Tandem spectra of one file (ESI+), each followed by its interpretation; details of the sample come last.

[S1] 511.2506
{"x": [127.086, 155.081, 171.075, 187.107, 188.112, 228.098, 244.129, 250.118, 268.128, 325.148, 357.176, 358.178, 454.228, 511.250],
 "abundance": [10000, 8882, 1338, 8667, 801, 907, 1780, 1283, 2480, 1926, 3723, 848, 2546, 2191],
 "ion": ["C6H11N2O+", "C7H11N2O2+", "C7H11N2O3+", "C8H15N2O3+", "", "C9H14N3O4+", "C10H18N3O4+", "C12H16N3O3+", "C12H18N3O4+", "C14H21N4O5+", "C15H25N4O6+", "", "C20H32N5O7+ loss of C2H3NO", "C22H35N6O8+ precursor"]}
Result: [M+H]+ of C22H34N6O8; a weak lead is CC(NC(=O)C1CCCN1C(=O)CNC(=O)C1CC(O)CN1C(=O)C1CCCN1C(=O)CN)C(=O)O or something close to it. Likely class: Polypeptides. Confidence 0.60. It comes off at 1.8 min.
Chance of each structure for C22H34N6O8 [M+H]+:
  CC(NC(=O)C1CCCN1C(=O)CNC(=O)C1CC(O)CN1C(=O)C1CCCN1C(=O)CN)C(=O)O: 60%
  something else: 40%

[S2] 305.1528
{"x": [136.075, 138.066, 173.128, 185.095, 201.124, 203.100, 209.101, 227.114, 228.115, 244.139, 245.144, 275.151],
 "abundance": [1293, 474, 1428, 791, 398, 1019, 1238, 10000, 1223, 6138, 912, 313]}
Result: Fragments with one fitting formula: 173.128 C8H17N2O2+. It comes off at 1.8 min.

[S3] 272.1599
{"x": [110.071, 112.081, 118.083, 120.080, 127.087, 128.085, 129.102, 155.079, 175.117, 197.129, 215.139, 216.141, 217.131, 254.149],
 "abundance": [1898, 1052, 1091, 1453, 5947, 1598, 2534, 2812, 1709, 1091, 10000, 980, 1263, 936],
 "ion": ["C5H8N3+", "", "", "C8H10N+", "C6H11N2O+", "", "C6H13N2O+", "", "", "", "C10H19N2O3+ loss of C2H3NO", "", "", "C12H20N3O3+ loss of H2O"]}
Result: Likely formula C12H21N3O4 ([M+H]+, ion C12H22N3O4+). Confidence 0.81. It comes off at 1.9 min.
Chance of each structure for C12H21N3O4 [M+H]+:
  Gly-Pro-Val, CC(C)C(NC(=O)C1CCCN1C(=O)CN)C(=O)O: 19%
  CCOC(=O)C(C)NC(=O)C1CCCN1C(=O)CN (in silico): 3%
  something else: 78%

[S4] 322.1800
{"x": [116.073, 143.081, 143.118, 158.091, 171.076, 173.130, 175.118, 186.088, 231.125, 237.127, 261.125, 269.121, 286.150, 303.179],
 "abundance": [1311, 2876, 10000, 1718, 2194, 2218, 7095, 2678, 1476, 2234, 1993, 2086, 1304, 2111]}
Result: Fragments with one fitting formula: 158.091 C6H12N3O2+, 143.118 C7H15N2O+, 143.081 C6H11N2O2+. It comes off at 1.9 min.

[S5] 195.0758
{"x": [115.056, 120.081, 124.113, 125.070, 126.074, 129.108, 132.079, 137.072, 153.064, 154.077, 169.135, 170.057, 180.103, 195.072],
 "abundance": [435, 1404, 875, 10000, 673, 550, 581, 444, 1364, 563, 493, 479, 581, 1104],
 "ion": ["", "C8H10N+ loss of CHNO3", "", "C6H9N2O+ loss of C3H2O2", "", "", "", "", "", "", "", "", "", ""]}
Result: Likely formula C9H10N2O3 ([M+H]+, ion C9H11N2O3+). A better scan would help confirm this. Confidence 0.79. It comes off at 1.9 min.

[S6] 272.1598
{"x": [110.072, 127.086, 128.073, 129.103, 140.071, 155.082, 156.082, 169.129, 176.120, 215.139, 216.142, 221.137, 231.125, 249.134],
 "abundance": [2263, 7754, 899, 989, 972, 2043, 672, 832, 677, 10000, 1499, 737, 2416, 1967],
 "ion": ["C5H8N3+", "C6H11N2O+", "", "", "C7H10NO2+", "C7H11N2O2+", "", "", "", "C10H19N2O3+ loss of C2H3NO", "", "", "", ""]}
Result: Likely formula C12H21N3O4 ([M+H]+, ion C12H22N3O4+). Confidence 0.85. It comes off at 2.0 min.
Chance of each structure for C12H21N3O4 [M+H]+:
  Gly-Pro-Val, CC(C)C(NC(=O)C1CCCN1C(=O)CN)C(=O)O: 29%
  something else: 71%

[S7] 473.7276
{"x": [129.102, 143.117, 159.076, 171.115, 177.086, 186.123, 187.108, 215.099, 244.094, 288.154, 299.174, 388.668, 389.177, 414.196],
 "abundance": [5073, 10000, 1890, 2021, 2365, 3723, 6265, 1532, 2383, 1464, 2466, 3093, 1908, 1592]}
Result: Fragments with one fitting formula: 129.102 C6H13N2O+. It comes off at 2.0 min.

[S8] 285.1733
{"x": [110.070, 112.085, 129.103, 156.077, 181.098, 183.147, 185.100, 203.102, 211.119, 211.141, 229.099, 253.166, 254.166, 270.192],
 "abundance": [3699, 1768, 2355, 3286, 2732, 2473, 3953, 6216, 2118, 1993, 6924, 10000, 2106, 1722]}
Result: Unassigned. It comes off at 2.0 min.

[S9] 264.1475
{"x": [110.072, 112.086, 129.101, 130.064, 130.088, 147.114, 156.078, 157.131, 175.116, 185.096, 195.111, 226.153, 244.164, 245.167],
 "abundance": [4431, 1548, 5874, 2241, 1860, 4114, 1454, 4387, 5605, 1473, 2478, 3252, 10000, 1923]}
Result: Fragments with one fitting formula: 130.064 C9H8N+, 112.086 C5H10N3+. Possible markers: 130.064 (indole methylene). It comes off at 2.1 min.

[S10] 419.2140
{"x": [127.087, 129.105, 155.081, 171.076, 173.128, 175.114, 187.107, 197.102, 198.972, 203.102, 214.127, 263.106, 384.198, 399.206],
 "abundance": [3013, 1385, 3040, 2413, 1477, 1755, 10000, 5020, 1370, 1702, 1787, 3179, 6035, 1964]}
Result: Fragments with one fitting formula: 171.076 C7H11N2O3+, 155.081 C7H11N2O2+, 127.087 C6H11N2O+. It comes off at 2.1 min.

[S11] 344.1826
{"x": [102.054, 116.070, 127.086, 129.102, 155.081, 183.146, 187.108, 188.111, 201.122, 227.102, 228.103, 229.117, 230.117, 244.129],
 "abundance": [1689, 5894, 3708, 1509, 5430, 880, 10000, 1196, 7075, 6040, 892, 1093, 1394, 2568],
 "ion": ["C4H8NO2+", "C5H10NO2+", "C6H11N2O+", "C6H13N2O+", "C7H11N2O2+", "", "C8H15N2O3+", "", "C9H17N2O3+", "C10H15N2O4+", "", "C10H17N2O4+", "C14H16NO2+", "C10H18N3O4+"]}
Result: Tentative composition C15H26N3O6+. Confidence 0.87. It comes off at 2.1 min.

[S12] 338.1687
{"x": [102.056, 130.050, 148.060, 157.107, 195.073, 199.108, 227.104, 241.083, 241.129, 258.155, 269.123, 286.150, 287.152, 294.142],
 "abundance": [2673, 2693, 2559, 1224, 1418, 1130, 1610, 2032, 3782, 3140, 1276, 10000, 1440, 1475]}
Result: Fragments with one fitting formula: 157.107 C6H13N4O+, 130.050 C5H8NO3+. It comes off at 2.2 min.

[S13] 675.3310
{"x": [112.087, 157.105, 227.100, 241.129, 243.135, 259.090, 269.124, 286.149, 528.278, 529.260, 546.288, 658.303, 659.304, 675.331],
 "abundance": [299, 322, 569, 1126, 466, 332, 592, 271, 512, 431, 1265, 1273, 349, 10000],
 "ion": ["C5H10N3+", "", "", "C10H17N4O3+", "C12H15N6+", "C8H13N5O5+•", "", "", "", "", "", "C27H44N7O12+ loss of NH3", "", "C27H47N8O12+ precursor"]}
Result: Likely formula C27H46N8O12 ([M+H]+, ion C27H47N8O12+). Confidence 0.87. It comes off at 2.2 min.
Chance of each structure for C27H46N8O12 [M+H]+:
  CC(C)CC(NC(=O)C(CCC(=O)O)NC(=O)C(N)CCCN=C(N)N)C(=O)NC(CCC(=O)O)C(=O)NC(CCC(=O)O)C(=O)O: 16%
  CCC(C)C(NC(=O)C(CCC(=O)O)NC(=O)C(N)CCCNC(=N)N)C(=O)NC(CCC(=O)O)C(=O)NC(CCC(=O)O)C(=O)O (in silico): 5%
  something else: 79%

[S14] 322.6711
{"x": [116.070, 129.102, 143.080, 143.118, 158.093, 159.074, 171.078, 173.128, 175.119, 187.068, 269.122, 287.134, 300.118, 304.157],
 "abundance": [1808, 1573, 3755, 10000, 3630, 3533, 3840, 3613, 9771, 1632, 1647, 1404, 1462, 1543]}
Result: Fragments with one fitting formula: 116.070 C5H10NO2+. It comes off at 2.2 min.

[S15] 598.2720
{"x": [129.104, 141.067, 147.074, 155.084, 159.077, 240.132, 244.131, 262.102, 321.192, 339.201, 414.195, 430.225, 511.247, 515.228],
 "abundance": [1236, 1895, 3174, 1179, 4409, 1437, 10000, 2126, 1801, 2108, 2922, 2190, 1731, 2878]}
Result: Fragments with one fitting formula: 155.084 C12H11+. It comes off at 2.2 min.

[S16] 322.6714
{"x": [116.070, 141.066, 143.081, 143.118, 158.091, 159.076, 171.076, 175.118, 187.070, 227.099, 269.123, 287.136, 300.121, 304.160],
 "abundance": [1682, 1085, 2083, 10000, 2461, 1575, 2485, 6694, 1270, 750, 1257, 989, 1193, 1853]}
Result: Fragments with one fitting formula: 116.070 C5H10NO2+. It comes off at 2.3 min.

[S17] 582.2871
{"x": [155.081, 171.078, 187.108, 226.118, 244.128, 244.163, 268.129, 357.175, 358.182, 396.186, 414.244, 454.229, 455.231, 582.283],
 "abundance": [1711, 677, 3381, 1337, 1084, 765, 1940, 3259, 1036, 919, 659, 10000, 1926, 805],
 "ion": ["C7H11N2O2+", "", "C8H15N2O3+", "C10H16N3O3+", "C10H18N3O4+", "", "C13H14N7+", "C15H25N4O6+", "", "C17H26N5O6+", "", "", "", "C25H40N7O9+ precursor"]}
Result: Likely formula C25H39N7O9 ([M+H]+, ion C25H40N7O9+). Confidence 0.74. It comes off at 2.4 min.
Chance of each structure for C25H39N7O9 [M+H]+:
  CC(N)C(=O)NCC(=O)N1CCCC1C(=O)N1CC(O)CC1C(=O)NCC(=O)N1CCCC1C(=O)NC(C)C(=O)O (in silico): 16%
  something else: 84%

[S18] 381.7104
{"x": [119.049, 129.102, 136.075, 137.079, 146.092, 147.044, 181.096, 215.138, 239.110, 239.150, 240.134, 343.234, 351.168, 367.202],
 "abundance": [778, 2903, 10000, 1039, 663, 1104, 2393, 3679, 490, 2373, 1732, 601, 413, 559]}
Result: Fragments with one fitting formula: 136.075 C8H10NO+, 129.102 C6H13N2O+. Possible markers: 136.075 (tyrosine immonium). It comes off at 2.5 min.

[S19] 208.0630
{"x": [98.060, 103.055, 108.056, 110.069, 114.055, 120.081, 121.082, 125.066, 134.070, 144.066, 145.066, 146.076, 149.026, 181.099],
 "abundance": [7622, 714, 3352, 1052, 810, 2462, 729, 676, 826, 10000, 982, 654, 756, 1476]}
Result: Tentative composition C7H14NO4S+. A better scan would help confirm this. It comes off at 2.6 min.

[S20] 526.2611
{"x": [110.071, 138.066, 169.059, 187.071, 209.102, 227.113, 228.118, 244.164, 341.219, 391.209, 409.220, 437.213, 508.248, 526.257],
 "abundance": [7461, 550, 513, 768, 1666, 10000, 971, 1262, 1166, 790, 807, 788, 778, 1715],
 "ion": ["C5H8N3+", "C6H8N3O+", "C7H9N2O3+", "", "", "C9H15N4O3+", "", "C11H22N3O3+", "", "", "", "C19H29N6O6+ loss of C3H7NO2", "C22H34N7O7+ loss of H2O", "C22H36N7O8+ precursor"]}
Result: [M+H]+ of C22H35N7O8; a weak lead is CC(C)CC(NC(=O)CNC(=O)C(N)CCC(=O)O)C(=O)NC(Cc1cnc[nH]1)C(=O)NC(C)C(=O)O or something close to it. Confidence 0.52. It comes off at 2.6 min.
Chance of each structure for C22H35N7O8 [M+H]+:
  CC(C)CC(NC(=O)CNC(=O)C(N)CCC(=O)O)C(=O)NC(Cc1cnc[nH]1)C(=O)NC(C)C(=O)O: 24%
  CCC(C)C(NC(=O)CNC(=O)C(N)CCC(=O)O)C(=O)NC(Cc1cnc[nH]1)C(=O)NC(C)C(=O)O (in silico): 3%
  something else: 73%

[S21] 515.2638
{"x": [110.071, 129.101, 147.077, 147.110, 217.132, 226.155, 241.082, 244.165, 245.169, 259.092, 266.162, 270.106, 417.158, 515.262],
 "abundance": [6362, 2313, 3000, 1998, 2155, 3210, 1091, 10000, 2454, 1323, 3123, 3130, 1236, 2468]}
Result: Not annotated. It comes off at 2.7 min.

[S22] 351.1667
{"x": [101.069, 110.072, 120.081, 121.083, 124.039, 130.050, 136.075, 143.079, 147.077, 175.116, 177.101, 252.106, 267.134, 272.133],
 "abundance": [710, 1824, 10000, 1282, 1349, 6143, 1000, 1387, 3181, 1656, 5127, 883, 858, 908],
 "ion": ["", "", "C8H10N+", "", "C6H6NO2+", "C5H8NO3+", "C8H10NO+", "", "", "", "C10H13N2O+", "", "", ""]}
Result: [M+H]+ of C16H22N4O5; a weak lead is Gly-Phe-Gln, NCC(=O)NC(Cc1ccccc1)C(=O)NC(CCC(N)=O)C(=O)O or something close to it. Confidence 0.65. It comes off at 2.8 min.
Chance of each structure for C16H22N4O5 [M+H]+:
  Gly-Phe-Gln, NCC(=O)NC(Cc1ccccc1)C(=O)NC(CCC(N)=O)C(=O)O: 65%
  something else: 35%

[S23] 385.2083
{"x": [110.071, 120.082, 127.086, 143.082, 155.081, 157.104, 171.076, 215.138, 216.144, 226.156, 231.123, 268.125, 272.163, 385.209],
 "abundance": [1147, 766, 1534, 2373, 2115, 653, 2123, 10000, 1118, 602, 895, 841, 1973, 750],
 "ion": ["C5H8N3+", "", "C6H11N2O+", "C6H11N2O2+", "C7H11N2O2+", "", "C7H11N2O3+", "C10H19N2O3+", "", "", "C11H19O5+", "", "C15H20N4O+•", "C17H29N4O6+ precursor"]}
Result: Tentative composition C17H29N4O6+. Confidence 0.56. It comes off at 2.8 min.

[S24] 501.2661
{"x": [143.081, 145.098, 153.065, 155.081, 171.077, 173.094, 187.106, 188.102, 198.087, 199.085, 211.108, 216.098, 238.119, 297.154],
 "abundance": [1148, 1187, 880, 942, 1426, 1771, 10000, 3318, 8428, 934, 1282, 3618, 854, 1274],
 "ion": ["C6H11N2O2+", "", "C7H9N2O2+", "C7H11N2O2+", "", "C10H11N3+•", "C8H15N2O3+", "C7H14N3O3+", "C8H12N3O3+", "C12H11N2O+", "", "C8H14N3O4+", "", ""]}
Result: Tentative composition C21H37N6O8+. Confidence 0.55. It comes off at 2.8 min.

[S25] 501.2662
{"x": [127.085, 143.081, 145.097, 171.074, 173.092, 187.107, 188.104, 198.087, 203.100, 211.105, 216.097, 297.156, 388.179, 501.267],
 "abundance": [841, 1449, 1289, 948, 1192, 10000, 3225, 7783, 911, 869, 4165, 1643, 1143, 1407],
 "ion": ["", "C6H11N2O2+", "C6H13N2O2+", "", "C7H13N2O3+", "C8H15N2O3+", "", "C8H12N3O3+", "", "", "C8H14N3O4+", "", "", "C21H37N6O8+ precursor"]}
Result: Tentative composition C21H37N6O8+. Confidence 0.55. It comes off at 2.8 min.

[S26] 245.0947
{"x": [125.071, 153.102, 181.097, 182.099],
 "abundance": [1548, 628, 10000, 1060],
 "ion": ["C6H9N2O+", "C8H13N2O+ loss of C2H4O2S", "C9H13N2O2+ loss of CH4OS", ""]}
Result: [M+H]+ of C10H16N2O3S; a weak lead is Cyclo(L-Pro-OMet), C[S+]([O-])CCC1NC(=O)C2CCCN2C1=O or something close to it. Confidence 0.63. It comes off at 2.8 min.
Chance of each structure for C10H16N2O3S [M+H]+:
  Cyclo(L-Pro-OMet), C[S+]([O-])CCC1NC(=O)C2CCCN2C1=O: 63%
  something else: 37%

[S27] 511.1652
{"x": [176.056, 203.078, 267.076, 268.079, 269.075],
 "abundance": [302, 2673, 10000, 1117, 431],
 "ion": ["", "C9H12N2NaO2+", "", "", ""]}
Result: Tentative composition C20H32N4NaO6S2+. Confidence 0.88. It comes off at 2.9 min.

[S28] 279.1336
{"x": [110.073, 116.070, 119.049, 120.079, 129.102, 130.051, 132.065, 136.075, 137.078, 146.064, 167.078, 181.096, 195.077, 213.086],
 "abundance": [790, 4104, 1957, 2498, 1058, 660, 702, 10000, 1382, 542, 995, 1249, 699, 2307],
 "ion": ["", "C5H10NO2+", "C8H7O+", "C8H10N+", "C6H13N2O+", "", "C5H10NO3+", "C8H10NO+", "", "", "", "C9H13N2O2+ loss of C5H6O2", "", "C9H13N2O4+ loss of C5H6"]}
Result: [M+H]+ of C14H18N2O4; a weak lead is tyrosyl-proline, NC(Cc1ccc(O)cc1)C(=O)N1CCCC1C(=O)O or something close to it. Confidence 0.51. It comes off at 2.9 min.
Chance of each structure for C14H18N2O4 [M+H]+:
  tyrosyl-proline, NC(Cc1ccc(O)cc1)C(=O)N1CCCC1C(=O)O: 51%
  something else: 49%

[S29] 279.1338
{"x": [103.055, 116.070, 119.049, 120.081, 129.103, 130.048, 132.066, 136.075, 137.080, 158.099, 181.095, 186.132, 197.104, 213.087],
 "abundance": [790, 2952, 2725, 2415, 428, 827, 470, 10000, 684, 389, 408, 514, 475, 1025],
 "ion": ["", "C5H10NO2+", "C8H7O+", "C8H10N+", "", "C5H8NO3+", "", "C8H10NO+", "", "", "", "", "", ""]}
Result: [M+H]+ of C14H18N2O4; a weak lead is tyrosyl-proline, NC(Cc1ccc(O)cc1)C(=O)N1CCCC1C(=O)O or something close to it. Confidence 0.51. It comes off at 3.0 min.
Chance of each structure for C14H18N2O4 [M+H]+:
  tyrosyl-proline, NC(Cc1ccc(O)cc1)C(=O)N1CCCC1C(=O)O: 51%
  something else: 49%

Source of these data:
Organism: Staphylococcus aureus
Acquired on: maXis
Sample metadata: medium: BHI liquid medium; strain: JE2; treatment: monoculture; setting: anaerobic culture; material: culture supernatant XAD16 extract; method: C18 reversed phase, ESI positive, maXis Q-TOF
Data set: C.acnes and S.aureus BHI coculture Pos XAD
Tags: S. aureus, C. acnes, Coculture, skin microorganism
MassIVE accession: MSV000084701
